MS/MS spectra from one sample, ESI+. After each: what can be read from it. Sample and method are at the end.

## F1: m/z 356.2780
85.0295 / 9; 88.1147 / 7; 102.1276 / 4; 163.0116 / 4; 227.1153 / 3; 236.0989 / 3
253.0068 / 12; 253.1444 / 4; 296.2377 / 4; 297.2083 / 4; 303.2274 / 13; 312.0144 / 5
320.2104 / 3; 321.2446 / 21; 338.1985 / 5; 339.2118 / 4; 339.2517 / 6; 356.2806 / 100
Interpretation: Ion formula probably C20H38NO4+. A better scan would help confirm this. It comes off at 35 s.

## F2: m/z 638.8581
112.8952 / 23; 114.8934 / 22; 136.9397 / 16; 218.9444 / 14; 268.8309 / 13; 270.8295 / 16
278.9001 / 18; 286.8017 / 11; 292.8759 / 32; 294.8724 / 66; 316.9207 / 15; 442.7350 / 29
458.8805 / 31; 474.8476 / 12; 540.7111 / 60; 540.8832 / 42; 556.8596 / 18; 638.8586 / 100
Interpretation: Reads as inorganic or metal-containing ion. Confidence 0.80. It comes off at 23 s.

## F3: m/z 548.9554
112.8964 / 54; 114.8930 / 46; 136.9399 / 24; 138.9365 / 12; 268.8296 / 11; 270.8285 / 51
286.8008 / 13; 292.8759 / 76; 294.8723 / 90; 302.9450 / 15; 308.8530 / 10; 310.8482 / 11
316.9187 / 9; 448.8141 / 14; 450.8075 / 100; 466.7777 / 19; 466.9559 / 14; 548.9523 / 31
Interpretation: Reads as inorganic or metal-containing ion. Confidence 0.80. It comes off at 23 s.

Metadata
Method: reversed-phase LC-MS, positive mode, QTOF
Run type: pooled QC
Data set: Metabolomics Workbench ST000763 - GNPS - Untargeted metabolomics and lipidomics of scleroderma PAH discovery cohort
